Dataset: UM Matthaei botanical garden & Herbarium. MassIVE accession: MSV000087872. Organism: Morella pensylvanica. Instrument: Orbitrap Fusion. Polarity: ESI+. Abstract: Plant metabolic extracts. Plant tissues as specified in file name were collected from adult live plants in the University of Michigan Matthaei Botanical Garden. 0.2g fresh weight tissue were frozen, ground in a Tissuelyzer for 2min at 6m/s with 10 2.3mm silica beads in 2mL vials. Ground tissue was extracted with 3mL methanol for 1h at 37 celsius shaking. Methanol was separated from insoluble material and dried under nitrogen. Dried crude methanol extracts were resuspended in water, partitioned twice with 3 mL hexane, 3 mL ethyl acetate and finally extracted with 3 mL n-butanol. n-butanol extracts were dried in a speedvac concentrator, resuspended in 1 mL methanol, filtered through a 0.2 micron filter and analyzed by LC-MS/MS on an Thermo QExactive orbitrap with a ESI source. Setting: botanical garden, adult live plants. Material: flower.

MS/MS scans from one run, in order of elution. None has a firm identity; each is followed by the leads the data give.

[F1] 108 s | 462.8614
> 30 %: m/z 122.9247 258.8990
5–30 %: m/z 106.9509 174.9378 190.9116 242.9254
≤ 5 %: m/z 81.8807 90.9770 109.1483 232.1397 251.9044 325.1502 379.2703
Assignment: Reads as inorganic or metal-containing ion.

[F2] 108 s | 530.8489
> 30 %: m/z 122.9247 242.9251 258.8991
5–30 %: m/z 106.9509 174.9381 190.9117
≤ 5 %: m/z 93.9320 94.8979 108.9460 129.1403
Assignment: Reads as inorganic or metal-containing ion.

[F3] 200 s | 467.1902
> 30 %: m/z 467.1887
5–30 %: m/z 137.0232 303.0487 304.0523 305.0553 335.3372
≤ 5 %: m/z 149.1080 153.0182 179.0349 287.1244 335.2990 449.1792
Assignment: Losses from the precursor: H2O to 449.1792. Ion formula probably C21H32NaO10+. This scan alone may not settle the call.

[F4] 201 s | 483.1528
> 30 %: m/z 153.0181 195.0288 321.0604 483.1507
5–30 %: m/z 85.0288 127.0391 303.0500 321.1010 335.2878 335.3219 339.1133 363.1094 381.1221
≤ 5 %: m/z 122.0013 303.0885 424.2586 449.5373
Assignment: Losses from the precursor: C6H10O5 to 321.1010. Low-mass fragments fit 127.0391 C6H7O3+, 85.0288 C4H5O2+.

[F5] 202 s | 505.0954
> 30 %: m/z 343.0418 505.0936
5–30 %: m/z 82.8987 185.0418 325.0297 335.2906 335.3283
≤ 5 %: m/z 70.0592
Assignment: Losses from the precursor: C6H10O5 to 343.0418. Ion formula probably C21H22NaO13+.
Chance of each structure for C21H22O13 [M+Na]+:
- O=C1c2c(cc(O)c(OC3OC(CO)C(O)C(O)C3O)c2O)OC(c2ccc(O)c(O)c2)C1O, p=0.08
- O=C1c2c(O)cc(O)cc2OC(c2ccc(O)c(O)c2)C1(O)OC1OC(CO)C(O)C(O)C1O, p=0.03
- something else, p=0.89

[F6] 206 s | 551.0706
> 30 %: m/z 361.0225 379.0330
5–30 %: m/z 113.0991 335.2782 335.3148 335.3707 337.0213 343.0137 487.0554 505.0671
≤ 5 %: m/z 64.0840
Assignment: Losses from the precursor: CH2O2 to 505.0671, CH2O2 + H2O to 487.0554. Tentative formulas, best first: C20H23O16S+ (69% of fragment height).

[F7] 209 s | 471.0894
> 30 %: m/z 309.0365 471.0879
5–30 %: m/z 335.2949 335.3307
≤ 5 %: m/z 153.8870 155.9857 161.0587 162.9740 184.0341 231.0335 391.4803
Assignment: Losses from the precursor: C6H10O5 to 309.0365. Ion formula probably C21H20NaO11+.
Chance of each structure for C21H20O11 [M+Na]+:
- Maritimetin-6-O-glucoside, O=C1C(=Cc2ccc(O)c(O)c2)Oc2c1ccc(OC1OC(CO)C(O)C(O)C1O)c2O, p=0.10
- aureusidin 6-O-beta-glucoside, O=C1C(=Cc2ccc(O)c(O)c2)Oc2cc(OC3OC(CO)C(O)C(O)C3O)cc(O)c21, p=0.04
- something else, p=0.86

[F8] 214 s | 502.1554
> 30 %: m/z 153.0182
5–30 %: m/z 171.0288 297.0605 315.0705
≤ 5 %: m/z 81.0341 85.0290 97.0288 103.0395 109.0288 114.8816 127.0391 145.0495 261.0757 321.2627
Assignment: [M+NH4]+ of C21H24O13; a weak lead is COc1cc(OC2OC(COC(=O)c3cc(O)c(O)c(O)c3)C(O)C(O)C2O)cc(OC)c1O or something close to it. Likely class: Organooxygen compounds.
Chance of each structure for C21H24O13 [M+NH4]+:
- COc1cc(OC2OC(COC(=O)c3cc(O)c(O)c(O)c3)C(O)C(O)C2O)cc(O)c1OC, p=0.08
- COc1cc(OC2OC(COC(=O)c3cc(O)c(O)c(O)c3)C(O)C(O)C2O)cc(OC)c1O, p=0.03
- something else, p=0.89

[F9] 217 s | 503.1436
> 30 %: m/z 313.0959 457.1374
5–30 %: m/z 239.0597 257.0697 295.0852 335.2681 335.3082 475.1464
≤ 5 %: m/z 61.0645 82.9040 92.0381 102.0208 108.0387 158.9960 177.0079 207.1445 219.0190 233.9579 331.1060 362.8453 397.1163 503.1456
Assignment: Losses from the precursor: CH2O2 to 457.1374. Ion formula probably C25H24N2NaO8+. This ion alone may not settle the call.

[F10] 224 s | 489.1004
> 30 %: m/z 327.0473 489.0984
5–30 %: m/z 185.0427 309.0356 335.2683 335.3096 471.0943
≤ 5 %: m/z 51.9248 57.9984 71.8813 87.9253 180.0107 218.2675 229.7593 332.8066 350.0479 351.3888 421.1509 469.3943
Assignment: Losses from the precursor: C6H10O5 to 327.0473, C6H12O6 to 309.0356. Likely formula C21H22O12 ([M+Na]+, ion C21H22NaO12+). This scan alone may not settle the call.

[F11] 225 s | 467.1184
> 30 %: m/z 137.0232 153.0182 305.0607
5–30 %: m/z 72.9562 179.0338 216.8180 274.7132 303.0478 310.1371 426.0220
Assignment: Likely formula C21H22O12 ([M+H]+, ion C21H23O12+). This scan alone may not settle the call.

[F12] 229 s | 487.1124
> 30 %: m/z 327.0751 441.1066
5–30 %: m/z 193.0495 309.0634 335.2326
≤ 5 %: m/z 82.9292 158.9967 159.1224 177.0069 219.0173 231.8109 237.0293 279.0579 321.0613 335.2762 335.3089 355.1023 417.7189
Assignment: Reads as metal adduct ion.

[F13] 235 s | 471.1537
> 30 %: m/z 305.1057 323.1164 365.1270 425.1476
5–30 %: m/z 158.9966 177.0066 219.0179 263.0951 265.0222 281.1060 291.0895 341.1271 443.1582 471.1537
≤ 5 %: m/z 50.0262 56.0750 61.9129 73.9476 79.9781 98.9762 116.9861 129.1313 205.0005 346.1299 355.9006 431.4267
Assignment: Losses from the precursor: CO to 443.1582, CH2O2 to 425.1476.

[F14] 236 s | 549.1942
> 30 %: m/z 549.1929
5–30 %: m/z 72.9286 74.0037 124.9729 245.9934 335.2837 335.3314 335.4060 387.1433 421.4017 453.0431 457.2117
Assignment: Losses from the precursor: C6H10O5 to 387.1433. Ion formula probably C25H34NaO12+.

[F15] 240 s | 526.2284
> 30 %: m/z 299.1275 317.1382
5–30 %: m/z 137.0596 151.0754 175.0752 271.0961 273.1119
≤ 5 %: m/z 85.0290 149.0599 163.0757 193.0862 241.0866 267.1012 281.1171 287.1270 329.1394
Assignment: [M+NH4]+ of C25H32O11; a weak lead is 4,7'-Epoxy-3'-methoxy-4',5,9,9'-lignanetetrol 9'-glucoside, COc1cc(C2Oc3c(O)cc(CCCO)cc3C2COC2OC(CO)C(O)C(O)C2O)ccc1O or something close to it. Likely class: 2-arylbenzofuran flavonoids.
Chance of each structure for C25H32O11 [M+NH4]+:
- 4,7'-Epoxy-3'-methoxy-4',5,9,9'-lignanetetrol 9'-glucoside, COc1cc(C2Oc3c(O)cc(CCCO)cc3C2COC2OC(CO)C(O)C(O)C2O)ccc1O, p=0.28
- Massonianoside D, COc1cc(C2Oc3c(O)cc(CCCO)cc3C2CO)ccc1OC1OC(CO)C(O)C(O)C1O, p=0.04
- something else, p=0.68
